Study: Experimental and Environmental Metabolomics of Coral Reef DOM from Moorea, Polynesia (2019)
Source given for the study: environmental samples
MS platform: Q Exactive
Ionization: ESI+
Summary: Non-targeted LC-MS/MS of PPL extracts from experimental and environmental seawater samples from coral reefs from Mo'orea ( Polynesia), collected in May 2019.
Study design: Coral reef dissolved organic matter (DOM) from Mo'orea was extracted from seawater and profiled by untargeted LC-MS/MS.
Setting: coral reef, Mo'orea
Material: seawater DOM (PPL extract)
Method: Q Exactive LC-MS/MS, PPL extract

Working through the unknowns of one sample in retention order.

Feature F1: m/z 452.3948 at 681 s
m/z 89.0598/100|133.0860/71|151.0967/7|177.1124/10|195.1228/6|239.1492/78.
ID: Fragment formulas: 239.1492 C10H23O6+, 195.1228 C8H19O5+, 151.0967 C6H15O4+. [M+NH4]+ of C24H50O6; probably CCCCCCCCCCCCCCOCCOCCOCCOCCOCCO or a near isomer. Estimated probability 0.75.
Ranked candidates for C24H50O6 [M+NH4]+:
CCCCCCCCCCCCCCOCCOCCOCCOCCOCCO: 0.75
none of these: 0.25

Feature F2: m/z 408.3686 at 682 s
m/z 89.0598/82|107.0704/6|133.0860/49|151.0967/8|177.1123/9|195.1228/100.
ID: Assigned ions: 195.1228 C8H19O5+, 151.0967 C6H15O4+, 107.0704 C4H11O3+. Tentatively 2-[2-[2-(2-tetradecoxyethoxy)ethoxy]ethoxy]ethanol, CCCCCCCCCCCCCCOCCOCCOCCOCCO or a related isomer (C22H46O5, [M+NH4]+). Class: Organooxygen compounds. Estimated probability 0.65.
Ranked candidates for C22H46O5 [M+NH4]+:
2-[2-[2-(2-tetradecoxyethoxy)ethoxy]ethoxy]ethanol, CCCCCCCCCCCCCCOCCOCCOCCOCCO: 0.65
none of these: 0.35

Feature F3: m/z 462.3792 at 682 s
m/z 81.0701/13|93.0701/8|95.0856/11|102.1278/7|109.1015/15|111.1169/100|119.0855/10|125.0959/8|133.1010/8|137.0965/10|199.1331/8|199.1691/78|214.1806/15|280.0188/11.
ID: Ion formula probably C25H52NO6+. This scan alone may not settle the call. Estimated probability 0.71.

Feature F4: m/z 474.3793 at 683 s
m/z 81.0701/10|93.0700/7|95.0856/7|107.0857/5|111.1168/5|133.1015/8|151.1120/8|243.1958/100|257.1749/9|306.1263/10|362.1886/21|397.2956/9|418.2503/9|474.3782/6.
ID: Ion formula probably C26H52NO6+. This scan alone may not settle the call. Estimated probability 0.74.

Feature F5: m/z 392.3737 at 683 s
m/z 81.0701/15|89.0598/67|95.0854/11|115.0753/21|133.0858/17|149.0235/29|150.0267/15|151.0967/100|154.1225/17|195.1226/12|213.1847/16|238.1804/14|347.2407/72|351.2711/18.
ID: Fragments: 213.1847 C13H25O2+, 154.1225 C9H16NO+, 151.0967 C6H15O4+, 115.0753 C6H11O2+, 95.0854 C7H11+, 81.0701 C6H9+. Likely formula C22H46O4 ([M+NH4]+, ion C22H50NO4+). Estimated probability 0.76.
Ranked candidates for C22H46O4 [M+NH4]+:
2-[2-(2-hexadecoxyethoxy)ethoxy]ethanol, CCCCCCCCCCCCCCCCOCCOCCOCCO: 0.46
none of these: 0.54

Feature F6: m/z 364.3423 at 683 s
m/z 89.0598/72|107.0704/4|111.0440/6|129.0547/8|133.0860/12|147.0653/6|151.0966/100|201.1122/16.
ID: Fragment formulas: 151.0966 C6H15O4+, 107.0704 C4H11O3+. Likely formula C20H42O4 ([M+NH4]+, ion C20H46NO4+). Class: Organooxygen compounds. Estimated probability 0.82.
Ranked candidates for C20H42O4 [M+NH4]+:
2-[2-(2-tetradecoxyethoxy)ethoxy]ethanol, CCCCCCCCCCCCCCOCCOCCOCCO: 0.46
2-[2-(2-tetradecan-2-yloxyethoxy)ethoxy]ethanol, CCCCCCCCCCCCC(C)OCCOCCOCCO: 0.11
none of these: 0.43

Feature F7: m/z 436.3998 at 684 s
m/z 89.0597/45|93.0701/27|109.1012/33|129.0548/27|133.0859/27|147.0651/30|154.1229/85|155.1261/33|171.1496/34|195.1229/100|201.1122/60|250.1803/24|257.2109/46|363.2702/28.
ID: Ion formula probably C24H54NO5+. This scan alone may not settle the call. Estimated probability 0.77.

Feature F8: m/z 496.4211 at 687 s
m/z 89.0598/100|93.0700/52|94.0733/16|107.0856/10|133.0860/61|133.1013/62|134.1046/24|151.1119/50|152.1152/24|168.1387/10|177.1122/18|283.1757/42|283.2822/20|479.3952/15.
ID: Ion formula probably C26H58NO7+. Estimated probability 0.64.
Ranked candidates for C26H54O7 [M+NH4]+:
3,6,9,12,15,18-Hexaoxadotriacontan-1-ol, CCCCCCCCCCCCCCOCCOCCOCCOCCOCCOCCO: 0.38
none of these: 0.62

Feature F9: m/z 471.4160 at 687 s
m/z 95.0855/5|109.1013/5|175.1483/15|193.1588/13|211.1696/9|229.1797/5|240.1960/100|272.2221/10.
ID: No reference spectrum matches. Candidate ion formulas, none certain: C27H55N2O4+ (score 0.72, explains 100%). Assuming C27H55N2O4+: fragment formulas: 272.2221 C15H30NO3+, 240.1960 C14H26NO2+, 193.1588 C13H21O+, 175.1483 C13H19+.

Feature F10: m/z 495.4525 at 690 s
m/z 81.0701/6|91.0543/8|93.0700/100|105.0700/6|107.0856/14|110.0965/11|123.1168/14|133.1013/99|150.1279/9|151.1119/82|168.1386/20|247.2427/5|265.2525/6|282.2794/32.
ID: Ion formula probably C30H59N2O3+. Another ion of the same compound would help confirm this. Estimated probability 0.74.

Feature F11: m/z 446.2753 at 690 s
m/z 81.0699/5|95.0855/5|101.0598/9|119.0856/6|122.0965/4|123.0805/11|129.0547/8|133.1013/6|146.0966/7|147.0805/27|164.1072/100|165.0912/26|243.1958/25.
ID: Ion formula C22H40NO8+; adduct and structure open. This scan alone may not settle the call. Estimated probability 0.96.

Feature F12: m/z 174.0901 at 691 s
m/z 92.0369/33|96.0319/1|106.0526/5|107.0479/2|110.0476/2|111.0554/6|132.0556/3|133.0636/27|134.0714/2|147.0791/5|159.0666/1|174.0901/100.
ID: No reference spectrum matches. Formula: undetermined. Mass differences fit HCN to 147.0791. By mass alone: 134.0714 C7H8N3+, 132.0556 C7H6N3+.

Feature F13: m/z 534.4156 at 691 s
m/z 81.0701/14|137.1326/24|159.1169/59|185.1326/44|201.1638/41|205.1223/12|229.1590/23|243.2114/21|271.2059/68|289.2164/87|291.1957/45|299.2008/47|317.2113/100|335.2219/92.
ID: Ion formula probably C32H56NO5+. This scan alone may not settle the call. Estimated probability 0.79.

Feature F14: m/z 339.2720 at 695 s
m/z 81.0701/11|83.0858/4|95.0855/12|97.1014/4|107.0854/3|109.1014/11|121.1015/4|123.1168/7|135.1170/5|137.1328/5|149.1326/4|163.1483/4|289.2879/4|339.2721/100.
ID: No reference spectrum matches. Candidate ion formulas, none certain: C21H39OS+ (score 0.88, explains 95%). Assuming C21H39OS+: assigned ions: 137.1328 C10H17+, 135.1170 C10H15+, 123.1168 C9H15+, 109.1014 C8H13+, 95.0855 C7H11+, 81.0701 C6H9+.

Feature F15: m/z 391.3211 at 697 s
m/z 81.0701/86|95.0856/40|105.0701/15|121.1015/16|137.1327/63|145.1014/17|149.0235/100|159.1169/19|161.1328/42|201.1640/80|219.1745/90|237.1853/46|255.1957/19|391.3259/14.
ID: Assigned ions: 219.1745 C15H23O+, 201.1640 C15H21+, 137.1327 C10H17+, 81.0701 C6H9+. Ion formula C25H43O3+; adduct and structure open. Estimated probability 0.97.

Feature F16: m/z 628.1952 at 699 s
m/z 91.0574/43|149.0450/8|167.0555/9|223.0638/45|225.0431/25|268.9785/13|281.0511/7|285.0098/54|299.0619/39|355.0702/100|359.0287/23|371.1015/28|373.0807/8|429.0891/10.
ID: Reads as siloxane background ion. Estimated probability 0.95.

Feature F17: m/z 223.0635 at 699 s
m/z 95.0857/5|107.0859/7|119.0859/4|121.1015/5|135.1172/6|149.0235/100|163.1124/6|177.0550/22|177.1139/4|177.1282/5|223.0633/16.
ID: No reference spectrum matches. Formula: undetermined. By mass alone: 107.0859 C8H11+.

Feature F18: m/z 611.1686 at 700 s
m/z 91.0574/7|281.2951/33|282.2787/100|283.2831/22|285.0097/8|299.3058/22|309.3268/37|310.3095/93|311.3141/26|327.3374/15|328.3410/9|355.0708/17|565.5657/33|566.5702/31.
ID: Reads as siloxane background ion. This scan alone may not settle the call. Estimated probability 0.93.

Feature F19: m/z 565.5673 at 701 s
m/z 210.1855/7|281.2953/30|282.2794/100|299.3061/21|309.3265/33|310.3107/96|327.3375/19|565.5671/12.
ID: Fragments: 310.3107 C20H40NO+, 282.2794 C18H36NO+. [M+H]+ of C36H72N2O2; probably N-[2-(hexadecanoylamino)ethyl]octadecanamide, CCCCCCCCCCCCCCCCCC(=O)NCCNC(=O)CCCCCCCCCCCCCCC or a near isomer. Class: Fatty Acyls. Estimated probability 0.73.
Ranked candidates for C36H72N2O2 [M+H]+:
N-[2-(hexadecanoylamino)ethyl]octadecanamide, CCCCCCCCCCCCCCCCCC(=O)NCCNC(=O)CCCCCCCCCCCCCCC: 0.73
none of these: 0.27

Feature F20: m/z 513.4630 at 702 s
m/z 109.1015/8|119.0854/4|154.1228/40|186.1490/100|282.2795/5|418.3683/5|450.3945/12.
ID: Ion formula probably C30H61N2O4+. Estimated probability 0.85.

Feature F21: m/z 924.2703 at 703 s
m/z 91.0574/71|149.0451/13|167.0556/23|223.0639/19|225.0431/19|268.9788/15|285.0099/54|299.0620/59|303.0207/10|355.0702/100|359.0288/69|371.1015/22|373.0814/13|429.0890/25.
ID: Reads as siloxane background ion. Estimated probability 0.95.

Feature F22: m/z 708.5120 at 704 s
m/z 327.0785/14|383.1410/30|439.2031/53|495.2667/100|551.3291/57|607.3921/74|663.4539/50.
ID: Reads as siloxane background ion. This scan alone may not settle the call. Estimated probability 0.93.

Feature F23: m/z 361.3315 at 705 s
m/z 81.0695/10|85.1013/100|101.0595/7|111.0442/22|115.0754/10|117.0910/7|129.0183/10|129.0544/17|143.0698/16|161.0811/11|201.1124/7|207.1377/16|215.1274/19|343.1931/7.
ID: Fragments: 115.0754 C6H11O2+, 85.1013 C6H13+, 81.0695 C6H9+. Ion formula probably C21H45O4+.

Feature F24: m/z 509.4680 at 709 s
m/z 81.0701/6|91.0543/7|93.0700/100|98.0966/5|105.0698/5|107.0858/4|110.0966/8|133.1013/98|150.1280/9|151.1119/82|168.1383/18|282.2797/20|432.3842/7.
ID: Ion formula probably C31H61N2O3+. Another ion of the same compound would help confirm this. Estimated probability 0.73.

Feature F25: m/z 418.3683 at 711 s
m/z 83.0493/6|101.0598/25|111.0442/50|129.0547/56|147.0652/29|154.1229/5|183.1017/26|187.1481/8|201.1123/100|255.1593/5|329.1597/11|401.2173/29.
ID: Ion formula probably C27H48NO2+. Another ion of the same compound would help confirm this. Some main peaks are unassigned, so the spectrum may be mixed.

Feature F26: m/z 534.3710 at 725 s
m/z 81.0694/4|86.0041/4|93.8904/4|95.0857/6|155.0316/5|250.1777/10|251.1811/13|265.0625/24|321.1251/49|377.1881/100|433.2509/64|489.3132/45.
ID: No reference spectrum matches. Formula: undetermined. Mass differences fit C2H7N to 489.3132. By mass alone: 95.0857 C7H11+.

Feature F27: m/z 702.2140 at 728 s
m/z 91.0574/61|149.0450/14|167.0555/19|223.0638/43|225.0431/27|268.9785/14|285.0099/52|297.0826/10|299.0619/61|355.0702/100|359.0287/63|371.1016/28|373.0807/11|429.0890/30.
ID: Reads as siloxane background ion. Estimated probability 0.95.

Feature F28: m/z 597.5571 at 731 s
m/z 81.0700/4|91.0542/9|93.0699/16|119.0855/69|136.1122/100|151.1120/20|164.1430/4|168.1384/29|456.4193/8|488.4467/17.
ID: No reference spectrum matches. Candidate ion formulas, none certain: C36H73N2O4+ (score 0.76, explains 86%). Assuming C36H73N2O4+: fragment formulas: 168.1384 C10H18NO+, 136.1122 C9H14N+, 119.0855 C9H11+.

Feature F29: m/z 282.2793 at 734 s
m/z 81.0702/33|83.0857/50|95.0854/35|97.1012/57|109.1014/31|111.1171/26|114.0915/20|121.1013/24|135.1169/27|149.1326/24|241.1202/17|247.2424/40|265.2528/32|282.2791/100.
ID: Assigned ions: 265.2528 C18H33O+, 247.2424 C18H31+, 97.1012 C7H13+, 95.0854 C7H11+, 83.0857 C6H11+, 81.0702 C6H9+. Tentatively the lipid FA 18:1 amide (C18H35NO, [M+H]+). Estimated probability 0.63.
